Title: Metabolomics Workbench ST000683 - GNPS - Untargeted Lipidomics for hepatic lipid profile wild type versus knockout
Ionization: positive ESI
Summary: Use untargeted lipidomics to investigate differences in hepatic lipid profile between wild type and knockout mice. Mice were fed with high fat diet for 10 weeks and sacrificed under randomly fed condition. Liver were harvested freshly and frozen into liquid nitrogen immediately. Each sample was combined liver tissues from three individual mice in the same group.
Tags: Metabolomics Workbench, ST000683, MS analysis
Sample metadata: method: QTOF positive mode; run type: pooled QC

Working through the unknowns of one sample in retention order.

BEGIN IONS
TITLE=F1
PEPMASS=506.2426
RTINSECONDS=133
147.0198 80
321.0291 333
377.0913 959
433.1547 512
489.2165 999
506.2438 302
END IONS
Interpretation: Likely formula C23H38O7P2 ([M+NH4]+, ion C23H42NO7P2+). (p = 0.81).
Peak assignments: 147.0198: C5H8O3P+; 321.0291: C11H15O7P2+; 377.0913: C15H23O7P2+; 433.1547: C19H31O7P2+ (C4H11N lost); 489.2165: C23H39O7P2+ (NH3 lost); 506.2438: C23H42NO7P2+ precursor
Chance of each structure for C23H38O7P2 [M+NH4]+: CC(C)(C)c1cc(C(C)(C)C)c(OP2OCC3(CO2)COP(=O)(O)OC3)c(C(C)(C)C)c1 (in silico): 18%; something else: 82%

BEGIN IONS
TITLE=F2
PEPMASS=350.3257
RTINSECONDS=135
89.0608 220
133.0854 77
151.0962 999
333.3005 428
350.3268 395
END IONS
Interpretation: Tentatively 2-[2-(2-tridecoxyethoxy)ethoxy]ethanol, CCCCCCCCCCCCCOCCOCCOCCO or a related isomer (C19H40O4, [M+NH4]+). (p = 0.51).
Peak assignments: 151.0962: C6H15O4+; 333.3005: C19H41O4+ (NH3 lost); 350.3268: C19H44NO4+ precursor
Chance of each structure for C19H40O4 [M+NH4]+: 2-[2-(2-tridecoxyethoxy)ethoxy]ethanol, CCCCCCCCCCCCCOCCOCCOCCO: 51%; something else: 49%

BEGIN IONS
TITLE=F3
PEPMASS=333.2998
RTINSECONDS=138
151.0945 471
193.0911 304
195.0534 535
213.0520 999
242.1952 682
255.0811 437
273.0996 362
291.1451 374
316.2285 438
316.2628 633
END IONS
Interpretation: Best ion formula, uncertain: C19H41O4+. This ion alone may not settle the call.

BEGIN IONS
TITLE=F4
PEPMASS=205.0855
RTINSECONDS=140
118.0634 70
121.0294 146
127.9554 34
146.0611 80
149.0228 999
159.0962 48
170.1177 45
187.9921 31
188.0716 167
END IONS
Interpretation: Best ion formula, uncertain: C12H13O3+. The call may need more than this one scan. (p = 0.76).
Peak assignments: 149.0228: C8H5O3+ (C4H8 lost)
Chance of each structure for C12H14O4 [M+H-H2O]+: Monobutyl phthalate, CCCCOC(=O)c1ccccc1C(=O)O: 51%; something else: 49%

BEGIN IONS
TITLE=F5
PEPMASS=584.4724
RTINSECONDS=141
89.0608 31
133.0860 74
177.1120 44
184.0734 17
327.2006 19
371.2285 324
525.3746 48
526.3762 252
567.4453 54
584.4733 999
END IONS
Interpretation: Tentatively CCCCCCCCCCCCCCOCCOCCOCCOCCOCCOCCOCCOCCO or a related isomer (C30H62O9, [M+NH4]+). (p = 0.51).
Peak assignments: 133.0860: C6H13O3+; 177.1120: C8H17O4+; 327.2006: C14H31O8+; 371.2285: C16H35O9+; 567.4453: C30H63O9+ (NH3 lost); 584.4733: C30H66NO9+ precursor
Chance of each structure for C30H62O9 [M+NH4]+: CCCCCCCCCCCCCCOCCOCCOCCOCCOCCOCCOCCOCCO: 39%; CCCCCCCCCCCCC(C)OCCOCCOCCOCCOCCOCCOCCOCCO (in silico): 5%; something else: 56%

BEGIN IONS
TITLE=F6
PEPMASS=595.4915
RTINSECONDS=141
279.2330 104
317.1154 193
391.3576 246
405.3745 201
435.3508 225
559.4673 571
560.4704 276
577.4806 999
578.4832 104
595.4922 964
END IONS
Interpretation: Best ion formula, uncertain: C36H67O6+. This ion alone may not settle the call. (p = 0.64).
Peak assignments: 279.2330: C18H31O2+; 391.3576: C26H47O2+; 405.3745: C27H49O2+; 577.4806: C36H65O5+ (H2O lost); 595.4922: C36H67O6+ precursor

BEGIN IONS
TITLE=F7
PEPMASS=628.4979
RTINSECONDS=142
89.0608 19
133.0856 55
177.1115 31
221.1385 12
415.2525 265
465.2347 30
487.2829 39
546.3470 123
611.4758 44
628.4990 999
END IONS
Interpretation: Likely formula C32H66O10 ([M+NH4]+, ion C32H70NO10+). Likely class: Organooxygen compounds. (p = 0.85).
Peak assignments: 133.0856: C6H13O3+; 177.1115: C8H17O4+; 221.1385: C10H21O5+; 415.2525: C18H39O10+; 611.4758: C32H67O10+ (NH3 lost); 628.4990: C32H70NO10+ precursor
Chance of each structure for C32H66O10 [M+NH4]+: CCCCCCCCCCCCCCOCCOCCOCCOCCOCCOCCOCCOCCOCCO: 44%; CCCCCCCCCCCCC(C)OCCOCCOCCOCCOCCOCCOCCOCCOCCO (in silico): 3%; something else: 53%

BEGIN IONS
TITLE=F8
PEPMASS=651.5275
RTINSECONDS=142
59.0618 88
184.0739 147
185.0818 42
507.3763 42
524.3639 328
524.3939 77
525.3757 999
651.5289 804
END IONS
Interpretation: Best ion formula, uncertain: C38H71N2O6+. This ion alone may not settle the call.

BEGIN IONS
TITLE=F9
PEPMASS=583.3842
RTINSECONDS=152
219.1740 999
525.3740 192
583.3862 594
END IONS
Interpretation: Best ion formula, uncertain: C33H51N4O5+. (p = 0.57).
Peak assignments: 219.1740: C15H23O+; 583.3862: C33H51N4O5+ precursor
Chance of each structure for C33H47N3O5 [M+NH4]+: CC(C)(C)c1cc(Cn2c(=O)[nH]c(=O)n(Cc3cc(C(C)(C)C)c(O)c(C(C)(C)C)c3)c2=O)cc(C(C)(C)C)c1O: 46%; something else: 54%

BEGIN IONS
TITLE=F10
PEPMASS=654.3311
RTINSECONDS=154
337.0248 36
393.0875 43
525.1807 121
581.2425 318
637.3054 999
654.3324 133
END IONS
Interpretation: Tentatively CC(C)(C)c1ccc(OP2(=O)OCC3(CO2)COP(=O)(Oc2ccc(C(C)(C)C)cc2C(C)(C)C)OC3)c(C(C)(C)C)c1 (C33H50O8P2, [M+NH4]+). (p = 0.63).
Peak assignments: 393.0875: C15H23O8P2+; 525.1807: C25H35O8P2+; 581.2425: C29H43O8P2+ (C4H11N lost); 637.3054: C33H51O8P2+ (NH3 lost); 654.3324: C33H54NO8P2+ precursor
Chance of each structure for C33H50O8P2 [M+NH4]+: CC(C)(C)c1ccc(OP2(=O)OCC3(CO2)COP(=O)(Oc2ccc(C(C)(C)C)cc2C(C)(C)C)OC3)c(C(C)(C)C)c1: 63%; something else: 37%

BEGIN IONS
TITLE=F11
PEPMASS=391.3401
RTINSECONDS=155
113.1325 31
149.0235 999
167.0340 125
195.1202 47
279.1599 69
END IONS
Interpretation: Best ion formula, uncertain: C22H47O5+. A better scan would help confirm this.

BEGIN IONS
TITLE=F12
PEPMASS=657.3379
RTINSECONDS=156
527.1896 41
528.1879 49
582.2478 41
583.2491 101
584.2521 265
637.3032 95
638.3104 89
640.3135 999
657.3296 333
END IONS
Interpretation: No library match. Tentative formulas, best first: C35H49N2O10+, score 0.28. Losses from the precursor: NH3 to 640.3135.

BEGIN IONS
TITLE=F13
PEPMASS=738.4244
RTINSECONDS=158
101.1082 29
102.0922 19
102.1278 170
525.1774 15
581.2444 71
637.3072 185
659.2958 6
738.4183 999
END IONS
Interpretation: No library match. No formula scored well. Small ions: 102.1278 C6H16N+, 102.0922 C5H12NO+, 101.1082 C5H13N2+.

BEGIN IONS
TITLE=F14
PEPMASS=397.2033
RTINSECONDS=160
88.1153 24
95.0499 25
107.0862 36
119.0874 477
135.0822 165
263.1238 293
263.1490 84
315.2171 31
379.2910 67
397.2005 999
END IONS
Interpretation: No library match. No formula scored well. Small ions: 107.0862 C8H11+, 95.0499 C6H7O+.

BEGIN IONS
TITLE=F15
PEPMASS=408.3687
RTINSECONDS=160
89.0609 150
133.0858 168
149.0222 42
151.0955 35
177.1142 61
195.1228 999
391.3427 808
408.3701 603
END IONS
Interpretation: Tentatively 2-[2-[2-(2-tetradecoxyethoxy)ethoxy]ethoxy]ethanol, CCCCCCCCCCCCCCOCCOCCOCCOCCO or a related isomer (C22H46O5, [M+NH4]+). (p = 0.51).
Peak assignments: 195.1228: C8H19O5+; 391.3427: C22H47O5+ (NH3 lost); 408.3701: C22H50NO5+ precursor
Chance of each structure for C22H46O5 [M+NH4]+: 2-[2-[2-(2-tetradecoxyethoxy)ethoxy]ethoxy]ethanol, CCCCCCCCCCCCCCOCCOCCOCCOCCO: 51%; something else: 49%

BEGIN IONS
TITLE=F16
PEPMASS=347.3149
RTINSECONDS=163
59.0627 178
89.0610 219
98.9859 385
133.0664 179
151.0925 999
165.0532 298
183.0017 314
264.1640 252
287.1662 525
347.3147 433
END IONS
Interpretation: The ion is C20H43O4+. This ion alone may not settle the call.

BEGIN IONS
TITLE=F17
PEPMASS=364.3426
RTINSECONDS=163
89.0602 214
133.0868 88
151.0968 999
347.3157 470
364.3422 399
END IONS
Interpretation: Likely 2-[2-(2-tetradecoxyethoxy)ethoxy]ethanol, CCCCCCCCCCCCCCOCCOCCOCCO or a close isomer (C20H42O4, [M+NH4]+). (p = 0.72).
Peak assignments: 151.0968: C6H15O4+; 347.3157: C20H43O4+ (NH3 lost); 364.3422: C20H46NO4+ precursor
Chance of each structure for C20H42O4 [M+NH4]+: 2-[2-(2-tetradecoxyethoxy)ethoxy]ethanol, CCCCCCCCCCCCCCOCCOCCOCCO: 72%; something else: 28%

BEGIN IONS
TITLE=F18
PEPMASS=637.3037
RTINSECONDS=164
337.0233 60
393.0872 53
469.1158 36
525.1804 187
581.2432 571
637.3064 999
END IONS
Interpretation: Best ion formula, uncertain: C33H51O8P2+. This ion alone may not settle the call. (p = 0.76).
Peak assignments: 337.0233: C11H15O8P2+; 393.0872: C15H23O8P2+; 469.1158: C21H27O8P2+; 525.1804: C25H35O8P2+; 581.2432: C29H43O8P2+ (C4H8 lost); 637.3064: C33H51O8P2+ precursor

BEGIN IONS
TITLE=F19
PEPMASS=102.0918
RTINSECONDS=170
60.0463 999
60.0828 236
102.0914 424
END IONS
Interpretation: Best ion formula, uncertain: C5H12NO+.

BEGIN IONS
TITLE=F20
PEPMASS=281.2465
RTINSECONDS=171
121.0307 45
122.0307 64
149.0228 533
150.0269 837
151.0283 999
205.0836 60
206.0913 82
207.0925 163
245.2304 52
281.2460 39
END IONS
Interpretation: The ion is C18H33O2+. May be an in-source fragment. Much of the strong signal is not assigned to this ion.

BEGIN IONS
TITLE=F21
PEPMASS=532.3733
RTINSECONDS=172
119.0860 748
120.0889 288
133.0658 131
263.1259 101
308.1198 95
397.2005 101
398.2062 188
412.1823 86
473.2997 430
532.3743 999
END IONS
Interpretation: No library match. No formula scored well. Losses from the precursor: C3H9N to 473.2997. Small ions: 119.0860 C9H11+.

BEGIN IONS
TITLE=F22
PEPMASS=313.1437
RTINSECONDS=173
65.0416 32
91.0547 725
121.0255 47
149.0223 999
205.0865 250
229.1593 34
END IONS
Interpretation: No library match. Tentative formulas, best first: C19H21O4+, score 0.90. If right, neutral C19H20O4, [M+H]+. Assuming C19H21O4+: fragment formulas: 205.0865 C12H13O3+, 149.0223 C8H5O3+, 91.0547 C7H7+.

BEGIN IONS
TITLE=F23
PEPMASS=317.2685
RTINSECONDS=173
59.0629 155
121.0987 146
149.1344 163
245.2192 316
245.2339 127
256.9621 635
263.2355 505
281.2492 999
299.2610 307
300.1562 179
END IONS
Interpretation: The ion is C18H37O4+.

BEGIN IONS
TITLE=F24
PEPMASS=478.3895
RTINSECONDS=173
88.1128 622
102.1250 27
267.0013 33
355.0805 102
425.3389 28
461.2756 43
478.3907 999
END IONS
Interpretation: Best ion formula, uncertain: C29H52NO4+. A better scan would help confirm this. (p = 0.81).
Peak assignments: 88.1128: C5H14N+; 425.3389: C29H45O2+ (2 H2O + NH3 lost); 478.3907: C29H52NO4+ precursor

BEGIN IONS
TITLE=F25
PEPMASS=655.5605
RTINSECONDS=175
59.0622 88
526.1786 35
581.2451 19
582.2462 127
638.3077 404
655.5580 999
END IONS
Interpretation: Best ion formula, uncertain: C38H75N2O6+. This ion alone may not settle the call.

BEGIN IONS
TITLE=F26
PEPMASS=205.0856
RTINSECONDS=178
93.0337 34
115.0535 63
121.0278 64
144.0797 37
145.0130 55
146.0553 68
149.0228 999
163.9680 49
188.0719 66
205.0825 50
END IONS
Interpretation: [M+H-H2O]+ of C12H14O4, probably Monobutyl phthalate, CCCCOC(=O)c1ccccc1C(=O)O. Likely class: Benzene and substituted derivatives. A better scan would help confirm this. (p = 0.74).
Peak assignments: 115.0535: C9H7+ (C3H6O3 lost); 121.0278: C7H5O2+ (*c1ccccc1C(=O)O); 149.0228: C8H5O3+ (*C(=O)c1ccccc1C(=O)O)
Chance of each structure for C12H14O4 [M+H-H2O]+: Monobutyl phthalate, CCCCOC(=O)c1ccccc1C(=O)O: 74%; something else: 26%

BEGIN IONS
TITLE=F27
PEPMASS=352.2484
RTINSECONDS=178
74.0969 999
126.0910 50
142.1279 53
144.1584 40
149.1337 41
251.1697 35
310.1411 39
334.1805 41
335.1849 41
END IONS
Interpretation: Best ion formula, uncertain: C20H34NO4+. (p = 0.77).
Peak assignments: 74.0969: C4H12N+; 126.0910: C7H12NO+
Chance of each structure for C20H33NO4 [M+H]+: 4-(diethylamino)-1-(2,4,6-triethoxyphenyl)butan-1-one, CCOc1cc(OCC)c(C(=O)CCCN(CC)CC)c(OCC)c1: 18%; something else: 82%

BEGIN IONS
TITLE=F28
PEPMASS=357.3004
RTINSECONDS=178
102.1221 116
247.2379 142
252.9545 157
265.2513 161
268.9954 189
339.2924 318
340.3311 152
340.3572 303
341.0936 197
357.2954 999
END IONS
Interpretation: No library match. No formula scored well.

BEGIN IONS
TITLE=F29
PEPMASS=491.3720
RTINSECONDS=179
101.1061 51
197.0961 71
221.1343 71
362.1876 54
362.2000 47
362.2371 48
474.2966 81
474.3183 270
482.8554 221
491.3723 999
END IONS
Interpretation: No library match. No formula scored well.

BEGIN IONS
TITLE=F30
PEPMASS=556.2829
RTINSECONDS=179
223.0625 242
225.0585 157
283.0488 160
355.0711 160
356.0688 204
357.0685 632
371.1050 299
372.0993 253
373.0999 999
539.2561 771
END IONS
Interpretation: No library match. Tentative formulas, best first: C30H42N3O5S+, score 0.24. Losses from the precursor: NH3 to 539.2561.

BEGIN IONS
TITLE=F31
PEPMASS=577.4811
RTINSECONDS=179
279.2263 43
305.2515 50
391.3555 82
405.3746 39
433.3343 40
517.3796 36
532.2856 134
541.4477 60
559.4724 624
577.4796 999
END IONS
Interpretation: Best ion formula, uncertain: C36H65O5+. (p = 0.80).
Peak assignments: 391.3555: C26H47O2+; 405.3746: C27H49O2+; 559.4724: C36H63O4+ (H2O lost); 577.4796: C36H65O5+ precursor

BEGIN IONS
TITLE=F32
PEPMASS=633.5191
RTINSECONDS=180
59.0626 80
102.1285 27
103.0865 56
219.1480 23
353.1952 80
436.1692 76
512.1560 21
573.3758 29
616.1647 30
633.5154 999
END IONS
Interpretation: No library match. No formula scored well. Small ions: 103.0865 C4H11N2O+, 102.1285 C6H16N+.

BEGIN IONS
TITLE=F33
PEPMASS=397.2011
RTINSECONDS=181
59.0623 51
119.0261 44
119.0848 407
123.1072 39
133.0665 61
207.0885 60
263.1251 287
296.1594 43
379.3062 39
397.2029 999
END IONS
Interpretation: Best ion formula, uncertain: C24H29O5+. The call may need more than this one scan.

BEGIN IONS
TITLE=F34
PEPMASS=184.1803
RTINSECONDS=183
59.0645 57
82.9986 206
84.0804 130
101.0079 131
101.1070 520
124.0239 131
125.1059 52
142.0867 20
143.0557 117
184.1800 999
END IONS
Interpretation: Best ion formula, uncertain: C10H22N3+. This ion alone may not settle the call. (p = 0.74).
Peak assignments: 84.0804: C5H10N+; 101.1070: C5H13N2+ (C5H9N lost); 184.1800: C10H22N3+ precursor
